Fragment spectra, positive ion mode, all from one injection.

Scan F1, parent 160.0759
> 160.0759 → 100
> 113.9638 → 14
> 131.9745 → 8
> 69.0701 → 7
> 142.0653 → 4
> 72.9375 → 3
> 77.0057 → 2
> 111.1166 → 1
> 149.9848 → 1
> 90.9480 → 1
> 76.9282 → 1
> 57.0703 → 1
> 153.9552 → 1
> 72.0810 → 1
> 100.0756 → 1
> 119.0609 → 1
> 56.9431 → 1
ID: Tentative composition C10H10NO+. tR 4.7 min.

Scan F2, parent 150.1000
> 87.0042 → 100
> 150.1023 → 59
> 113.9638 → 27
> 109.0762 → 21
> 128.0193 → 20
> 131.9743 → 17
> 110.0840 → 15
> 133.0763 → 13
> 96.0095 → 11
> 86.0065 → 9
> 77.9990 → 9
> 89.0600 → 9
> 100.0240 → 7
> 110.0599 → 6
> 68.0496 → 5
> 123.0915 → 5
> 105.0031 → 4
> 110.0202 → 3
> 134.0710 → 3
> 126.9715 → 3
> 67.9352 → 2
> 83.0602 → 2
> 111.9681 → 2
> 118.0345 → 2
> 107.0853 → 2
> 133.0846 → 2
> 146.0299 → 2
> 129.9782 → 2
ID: Fragments with one fitting formula: 89.0600 C4H9O2+, 68.0496 C4H6N+. No formula scored well. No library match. tR 5.4 min.

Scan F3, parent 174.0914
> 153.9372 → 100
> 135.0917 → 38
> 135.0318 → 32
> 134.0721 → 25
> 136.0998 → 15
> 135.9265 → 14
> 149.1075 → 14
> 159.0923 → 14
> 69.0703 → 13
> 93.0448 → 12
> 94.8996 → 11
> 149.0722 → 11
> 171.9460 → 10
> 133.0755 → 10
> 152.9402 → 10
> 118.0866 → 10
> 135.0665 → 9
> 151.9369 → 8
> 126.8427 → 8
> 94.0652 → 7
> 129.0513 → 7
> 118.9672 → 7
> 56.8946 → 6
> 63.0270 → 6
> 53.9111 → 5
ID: Tentative composition C11H12NO+. Some main peaks are unassigned, so the spectrum may be mixed. tR 5.8 min.

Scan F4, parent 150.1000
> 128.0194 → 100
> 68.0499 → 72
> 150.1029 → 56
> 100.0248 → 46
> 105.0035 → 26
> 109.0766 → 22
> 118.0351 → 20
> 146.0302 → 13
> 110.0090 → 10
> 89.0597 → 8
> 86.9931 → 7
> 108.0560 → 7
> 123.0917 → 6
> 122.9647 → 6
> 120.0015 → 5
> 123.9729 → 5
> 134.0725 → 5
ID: Fragments with one fitting formula: 89.0597 C4H9O2+, 68.0499 C4H6N+. No formula scored well. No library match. tR 6.3 min.

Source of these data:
Source given for the study: environmental samples
MS platform: Q Exactive
Preparation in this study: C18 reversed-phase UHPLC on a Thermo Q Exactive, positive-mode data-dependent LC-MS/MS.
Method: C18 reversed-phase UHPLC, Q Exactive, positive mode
Study: EMP 500 Metabolomics
Repository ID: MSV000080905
